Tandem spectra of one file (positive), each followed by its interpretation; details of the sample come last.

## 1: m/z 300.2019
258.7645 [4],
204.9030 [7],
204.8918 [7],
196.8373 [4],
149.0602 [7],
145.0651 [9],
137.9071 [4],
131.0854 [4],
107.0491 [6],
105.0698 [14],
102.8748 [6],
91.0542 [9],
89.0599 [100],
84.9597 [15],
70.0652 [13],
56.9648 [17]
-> Tentatively Hexaethylene glycol, OCCOCCOCCOCCOCCOCCO (C12H26O7, [M+NH4]+). A better scan would help confirm this. Estimated probability 0.52. Energy setting: 50.
Candidates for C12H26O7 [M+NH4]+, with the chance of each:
  Hexaethylene glycol, OCCOCCOCCOCCOCCOCCO, p=0.52
  none of these, p=0.48
Assigned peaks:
  m/z 89.0599 C4H9O2+
  m/z 91.0542 C7H7+
  m/z 105.0698 C8H9+
  m/z 107.0491 C7H7O+
  m/z 131.0854 C10H11+
  m/z 145.0651 C10H9O+
  m/z 149.0602 C9H9O2+

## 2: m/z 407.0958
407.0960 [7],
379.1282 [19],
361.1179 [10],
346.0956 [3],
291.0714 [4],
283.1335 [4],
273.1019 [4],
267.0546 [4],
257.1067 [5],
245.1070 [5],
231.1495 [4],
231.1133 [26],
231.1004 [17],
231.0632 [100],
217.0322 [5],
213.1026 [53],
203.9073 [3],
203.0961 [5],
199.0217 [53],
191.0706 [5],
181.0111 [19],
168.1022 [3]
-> C17H20NaO10+; most likely C17H20O10 as [M+Na]+. No structure assigned. Estimated probability 0.89. Energy setting: 25.
Assigned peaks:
  m/z 181.0111 C6H6NaO5+
  m/z 191.0706 C11H11O3+
  m/z 199.0217 C6H8NaO6+
  m/z 217.0322 C6H10NaO7+
  m/z 231.0632 C11H12NaO4+
  m/z 231.1004 C12H16NaO3+
  m/z 291.0714 C11H15O9+
  m/z 407.0960 C17H20NaO10+ precursor

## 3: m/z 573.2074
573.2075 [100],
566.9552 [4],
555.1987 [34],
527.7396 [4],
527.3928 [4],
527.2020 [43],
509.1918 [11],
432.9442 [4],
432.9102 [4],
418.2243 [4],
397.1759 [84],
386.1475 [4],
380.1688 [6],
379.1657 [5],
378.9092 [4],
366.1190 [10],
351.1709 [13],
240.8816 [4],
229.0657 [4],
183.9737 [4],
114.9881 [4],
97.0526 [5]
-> Tentative composition C28H33N2O11+. Estimated probability 0.69. Energy setting: 20.
Candidates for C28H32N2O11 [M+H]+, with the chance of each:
  O=C(CN1C(=O)C(NC(CCc2ccccc2)C(=O)O)CCc2ccccc21)OC1OC(C(=O)O)C(O)C(O)C1O, p=0.52
  none of these, p=0.48
Assigned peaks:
  m/z 183.9737 C2H2NO9+
  m/z 229.0657 C17H9O+
  m/z 351.1709 C21H23N2O3+
  m/z 366.1190 C17H20NO8+
  m/z 379.1657 C22H23N2O4+
  m/z 397.1759 C22H25N2O5+
  m/z 509.1918 C27H29N2O8+ (loss of CH2O2 + H2O)
  m/z 527.2020 C27H31N2O9+ (loss of CH2O2)
  m/z 555.1987 C28H31N2O10+ (loss of H2O)
  m/z 573.2075 C28H33N2O11+ precursor

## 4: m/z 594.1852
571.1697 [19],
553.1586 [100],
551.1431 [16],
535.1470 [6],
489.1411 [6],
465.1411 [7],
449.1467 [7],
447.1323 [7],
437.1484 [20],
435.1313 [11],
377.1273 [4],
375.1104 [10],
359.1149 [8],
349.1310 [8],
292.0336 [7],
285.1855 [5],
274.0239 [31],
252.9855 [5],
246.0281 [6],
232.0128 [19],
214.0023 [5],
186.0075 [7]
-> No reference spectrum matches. Tentative formulas, best first: C31H29N3NaO8+, score 0.13. Energy setting: 20.

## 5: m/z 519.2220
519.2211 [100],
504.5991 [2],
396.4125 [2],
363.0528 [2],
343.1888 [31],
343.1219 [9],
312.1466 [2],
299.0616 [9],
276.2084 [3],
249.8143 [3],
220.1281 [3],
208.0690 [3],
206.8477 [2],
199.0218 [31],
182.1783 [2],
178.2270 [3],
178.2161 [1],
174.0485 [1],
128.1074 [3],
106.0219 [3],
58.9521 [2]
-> Tentative composition C25H36NaO10+. A better scan would help confirm this. Estimated probability 0.73. Energy setting: 20.
Assigned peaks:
  m/z 199.0218 C6H8NaO6+
  m/z 343.1888 C19H28NaO4+
  m/z 519.2211 C25H36NaO10+ precursor

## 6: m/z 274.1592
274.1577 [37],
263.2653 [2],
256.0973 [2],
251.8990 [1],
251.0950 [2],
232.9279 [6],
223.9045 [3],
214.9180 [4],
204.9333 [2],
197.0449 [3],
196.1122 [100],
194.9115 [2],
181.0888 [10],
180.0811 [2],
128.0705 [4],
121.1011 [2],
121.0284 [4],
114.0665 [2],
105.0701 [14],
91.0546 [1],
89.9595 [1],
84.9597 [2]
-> C20H20N+; most likely C20H19N as [M+H]+. No structure assigned. A better scan would help confirm this. Estimated probability 0.92. Energy setting: 25.
Candidates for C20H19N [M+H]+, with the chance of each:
  N-phenyl-2-(1-phenylethyl)aniline, CC(c1ccccc1)c1ccccc1Nc1ccccc1, p=0.36
  CC(c1ccccc1)c1cccc(-c2ccccc2)c1N (in silico), p=0.07
  none of these, p=0.57
Assigned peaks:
  m/z 105.0701 C8H9+
  m/z 181.0888 C13H11N+•
  m/z 196.1122 C14H14N+ (loss of C6H6)
  m/z 274.1577 C20H20N+ precursor

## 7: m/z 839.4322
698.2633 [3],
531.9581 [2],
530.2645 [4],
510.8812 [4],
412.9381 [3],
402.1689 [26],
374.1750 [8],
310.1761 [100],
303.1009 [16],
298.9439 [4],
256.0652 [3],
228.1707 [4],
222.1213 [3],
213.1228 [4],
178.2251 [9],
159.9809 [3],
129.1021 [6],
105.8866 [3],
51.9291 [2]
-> Tentative composition C38H63N8O11S+. A better scan would help confirm this. Estimated probability 0.72. Energy setting: 20.
Assigned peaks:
  m/z 129.1021 C6H13N2O+
  m/z 310.1761 C15H24N3O4+

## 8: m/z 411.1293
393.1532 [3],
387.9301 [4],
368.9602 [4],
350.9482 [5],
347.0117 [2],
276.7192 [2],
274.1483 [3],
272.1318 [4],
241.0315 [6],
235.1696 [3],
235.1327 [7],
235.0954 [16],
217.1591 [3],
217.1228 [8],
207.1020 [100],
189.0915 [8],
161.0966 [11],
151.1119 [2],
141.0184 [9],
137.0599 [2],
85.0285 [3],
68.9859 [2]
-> Tentative composition C19H23O10+. Estimated probability 0.62. Energy setting: 25.
Assigned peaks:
  m/z 141.0184 C6H5O4+
  m/z 161.0966 C11H13O+
  m/z 189.0915 C12H13O2+
  m/z 207.1020 C12H15O3+
  m/z 217.1228 C14H17O2+
  m/z 235.1327 C14H19O3+

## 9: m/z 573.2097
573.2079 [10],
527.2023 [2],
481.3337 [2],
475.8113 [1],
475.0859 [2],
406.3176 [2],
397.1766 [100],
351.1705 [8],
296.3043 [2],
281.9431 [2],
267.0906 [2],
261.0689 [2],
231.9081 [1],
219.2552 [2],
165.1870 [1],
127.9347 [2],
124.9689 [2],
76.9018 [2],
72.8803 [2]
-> Tentative composition C28H33N2O11+. Estimated probability 0.66. Energy setting: 20.
Candidates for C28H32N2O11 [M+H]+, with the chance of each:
  O=C(CN1C(=O)C(NC(CCc2ccccc2)C(=O)O)CCc2ccccc21)OC1OC(C(=O)O)C(O)C(O)C1O, p=0.10
  none of these, p=0.90
Assigned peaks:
  m/z 351.1705 C21H23N2O3+
  m/z 397.1766 C22H25N2O5+
  m/z 573.2079 C28H33N2O11+ precursor

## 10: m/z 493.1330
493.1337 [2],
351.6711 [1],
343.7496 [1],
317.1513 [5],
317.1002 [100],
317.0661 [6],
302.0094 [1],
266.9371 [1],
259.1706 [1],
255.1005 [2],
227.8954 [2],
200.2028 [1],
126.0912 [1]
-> C21H26NaO12+; most likely C21H26O12 as [M+Na]+. No structure assigned. Estimated probability 0.75. Energy setting: 25.
Assigned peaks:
  m/z 317.0661 C16H13O7+
  m/z 317.1002 C15H18NaO6+
  m/z 493.1337 C21H26NaO12+ precursor

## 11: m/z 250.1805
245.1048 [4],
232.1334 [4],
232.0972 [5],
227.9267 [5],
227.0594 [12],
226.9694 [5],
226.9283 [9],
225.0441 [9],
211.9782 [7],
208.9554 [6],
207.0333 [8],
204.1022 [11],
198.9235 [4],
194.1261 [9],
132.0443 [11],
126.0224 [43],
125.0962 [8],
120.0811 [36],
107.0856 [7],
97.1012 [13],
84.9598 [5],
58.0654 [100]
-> C15H24NO2+; most likely C15H23NO2 as [M+H]+. No structure assigned. Estimated probability 0.76. Energy setting: 25.
Assigned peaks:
  m/z 58.0654 C3H8N+
  m/z 97.1012 C7H13+
  m/z 107.0856 C8H11+
  m/z 120.0811 C8H10N+
  m/z 125.0962 C8H13O+
  m/z 132.0443 C8H6NO+

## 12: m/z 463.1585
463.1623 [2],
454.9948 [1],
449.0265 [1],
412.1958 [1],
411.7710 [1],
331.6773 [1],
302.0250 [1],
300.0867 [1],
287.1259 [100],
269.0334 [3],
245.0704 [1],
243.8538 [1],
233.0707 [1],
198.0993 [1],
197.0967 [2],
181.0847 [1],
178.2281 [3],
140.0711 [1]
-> C21H28NaO10+; most likely C21H28O10 as [M+Na]+. No structure assigned. Estimated probability 0.72. Energy setting: 25.
Assigned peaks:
  m/z 287.1259 C15H20NaO4+
  m/z 463.1623 C21H28NaO10+ precursor

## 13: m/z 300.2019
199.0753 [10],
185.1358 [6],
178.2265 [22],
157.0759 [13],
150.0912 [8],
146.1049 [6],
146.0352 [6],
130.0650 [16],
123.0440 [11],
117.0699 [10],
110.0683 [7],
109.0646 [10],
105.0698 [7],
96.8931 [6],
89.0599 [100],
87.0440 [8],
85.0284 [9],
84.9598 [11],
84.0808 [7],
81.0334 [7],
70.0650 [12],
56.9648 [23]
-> Tentatively Hexaethylene glycol, OCCOCCOCCOCCOCCOCCO (C12H26O7, [M+NH4]+). A better scan would help confirm this. Estimated probability 0.52. Energy setting: 50.
Candidates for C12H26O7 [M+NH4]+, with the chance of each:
  Hexaethylene glycol, OCCOCCOCCOCCOCCOCCO, p=0.52
  none of these, p=0.48
Assigned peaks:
  m/z 81.0334 C5H5O+
  m/z 85.0284 C4H5O2+
  m/z 87.0440 C4H7O2+
  m/z 89.0599 C4H9O2+
  m/z 105.0698 C8H9+
  m/z 109.0646 C7H9O+
  m/z 117.0699 C9H9+
  m/z 123.0440 C7H7O2+
  m/z 150.0912 C9H12NO+

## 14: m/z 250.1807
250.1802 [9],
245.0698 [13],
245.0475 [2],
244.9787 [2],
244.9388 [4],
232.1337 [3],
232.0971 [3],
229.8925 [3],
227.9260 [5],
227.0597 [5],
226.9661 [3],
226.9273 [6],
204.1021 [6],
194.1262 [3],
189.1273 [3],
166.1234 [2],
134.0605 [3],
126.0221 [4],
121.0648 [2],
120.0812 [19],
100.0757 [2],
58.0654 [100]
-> Tentatively N,O-Desmethyltramadol, CN(C)CC1CCCCC1(O)c1cccc(O)c1 (C15H23NO2, [M+H]+). Estimated probability 0.68. Energy setting: 25.
Candidates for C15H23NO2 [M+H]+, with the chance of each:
  N,O-Desmethyltramadol, CN(C)CC1CCCCC1(O)c1cccc(O)c1, p=0.68
  none of these, p=0.32
Assigned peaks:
  m/z 58.0654 C3H8N+
  m/z 120.0812 C8H10N+
  m/z 250.1802 C15H24NO2+ precursor

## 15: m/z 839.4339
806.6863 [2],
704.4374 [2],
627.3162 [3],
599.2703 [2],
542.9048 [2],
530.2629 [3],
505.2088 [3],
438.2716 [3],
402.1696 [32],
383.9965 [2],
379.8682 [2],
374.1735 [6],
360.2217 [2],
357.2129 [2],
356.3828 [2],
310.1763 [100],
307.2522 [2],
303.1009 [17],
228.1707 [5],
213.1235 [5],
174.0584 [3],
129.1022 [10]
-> Tentative composition C38H63N8O11S+. A better scan would help confirm this. Estimated probability 0.72. Energy setting: 20.
Assigned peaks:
  m/z 129.1022 C6H13N2O+
  m/z 228.1707 C11H22N3O2+
  m/z 310.1763 C15H24N3O4+
  m/z 374.1735 C20H20N7O+

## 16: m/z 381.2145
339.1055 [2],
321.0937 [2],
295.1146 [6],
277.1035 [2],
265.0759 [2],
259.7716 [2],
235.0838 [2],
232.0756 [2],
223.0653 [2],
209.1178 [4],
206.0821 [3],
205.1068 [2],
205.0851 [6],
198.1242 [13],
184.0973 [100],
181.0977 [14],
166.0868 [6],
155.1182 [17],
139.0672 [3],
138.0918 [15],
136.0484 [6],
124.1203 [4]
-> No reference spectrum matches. No formula scored well. Low-mass fragments fit 166.0868 C9H12NO2+, 155.1182 C8H15N2O+, 138.0918 C8H12NO+. Energy setting: 25.

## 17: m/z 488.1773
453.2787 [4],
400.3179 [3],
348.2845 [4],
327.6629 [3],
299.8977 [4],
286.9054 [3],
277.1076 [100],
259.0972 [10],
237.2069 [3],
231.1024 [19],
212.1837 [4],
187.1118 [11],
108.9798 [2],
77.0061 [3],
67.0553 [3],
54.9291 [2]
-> C21H30NO12+; most likely C21H26O12 as [M+NH4]+. No structure assigned. A better scan would help confirm this. Estimated probability 0.91. Energy setting: 25.
Assigned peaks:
  m/z 187.1118 C13H15O+
  m/z 231.1024 C14H15O3+
  m/z 259.0972 C15H15O4+
  m/z 277.1076 C15H17O5+

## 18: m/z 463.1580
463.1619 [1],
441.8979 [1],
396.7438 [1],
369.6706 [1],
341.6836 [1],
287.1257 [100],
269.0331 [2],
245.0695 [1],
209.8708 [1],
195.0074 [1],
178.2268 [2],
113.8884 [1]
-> C21H28NaO10+; most likely C21H28O10 as [M+Na]+. No structure assigned. Estimated probability 0.73. Energy setting: 25.
Assigned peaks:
  m/z 287.1257 C15H20NaO4+
  m/z 463.1619 C21H28NaO10+ precursor

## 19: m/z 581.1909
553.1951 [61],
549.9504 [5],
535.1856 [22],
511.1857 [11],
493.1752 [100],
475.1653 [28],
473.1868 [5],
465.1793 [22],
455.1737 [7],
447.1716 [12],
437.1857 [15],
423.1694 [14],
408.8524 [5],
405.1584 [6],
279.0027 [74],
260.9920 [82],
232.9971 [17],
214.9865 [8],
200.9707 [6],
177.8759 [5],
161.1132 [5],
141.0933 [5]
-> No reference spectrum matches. Tentative formulas, best first: C24H37O14S+, score 0.11. Losses from the precursor: CO to 553.1951, CH2O2 to 535.1856. Energy setting: 20.

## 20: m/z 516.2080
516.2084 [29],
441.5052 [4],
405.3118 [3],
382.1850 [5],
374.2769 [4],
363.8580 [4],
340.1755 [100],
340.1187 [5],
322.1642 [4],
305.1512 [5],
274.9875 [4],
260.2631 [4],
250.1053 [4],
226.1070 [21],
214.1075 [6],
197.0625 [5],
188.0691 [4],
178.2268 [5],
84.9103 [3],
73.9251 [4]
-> Tentative composition C23H34NO12+. Estimated probability 0.62. Energy setting: 25.
Assigned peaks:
  m/z 214.1075 C10H16NO4+
  m/z 226.1070 C11H16NO4+
  m/z 340.1755 C17H26NO6+
  m/z 516.2084 C23H34NO12+ precursor

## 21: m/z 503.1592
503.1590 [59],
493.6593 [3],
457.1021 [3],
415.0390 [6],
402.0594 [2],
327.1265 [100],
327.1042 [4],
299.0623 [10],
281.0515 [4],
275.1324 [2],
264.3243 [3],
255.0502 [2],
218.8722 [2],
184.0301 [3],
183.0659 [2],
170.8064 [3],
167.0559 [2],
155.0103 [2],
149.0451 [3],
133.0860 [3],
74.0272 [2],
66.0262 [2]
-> Tentatively O=C(O)C1OC(Oc2cnc3c(c2)CCc2cc(Cl)ccc2C3=C2CCNCC2)C(O)C(O)C1O or a related isomer (C25H27ClN2O7, [M+H]+). Likely class: Organooxygen compounds. Estimated probability 0.66. Energy setting: 20.
Candidates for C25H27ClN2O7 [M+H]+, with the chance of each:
  O=C(O)C1OC(Oc2cnc3c(c2)CCc2cc(Cl)ccc2C3=C2CCNCC2)C(O)C(O)C1O, p=0.66
  none of these, p=0.34
Assigned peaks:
  m/z 327.1265 C19H20ClN2O+
  m/z 503.1590 C25H28ClN2O7+ precursor

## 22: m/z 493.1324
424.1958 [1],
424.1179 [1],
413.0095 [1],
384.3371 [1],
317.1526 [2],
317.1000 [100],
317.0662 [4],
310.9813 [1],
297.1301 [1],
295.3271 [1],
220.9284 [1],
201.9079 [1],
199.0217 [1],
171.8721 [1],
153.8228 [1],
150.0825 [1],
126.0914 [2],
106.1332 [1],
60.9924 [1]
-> C21H26NaO12+; most likely C21H26O12 as [M+Na]+. No structure assigned. Estimated probability 0.74. Energy setting: 25.
Assigned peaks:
  m/z 317.0662 C16H13O7+
  m/z 317.1000 C15H18NaO6+

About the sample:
Organism listed for the study: Homo sapiens
Dataset: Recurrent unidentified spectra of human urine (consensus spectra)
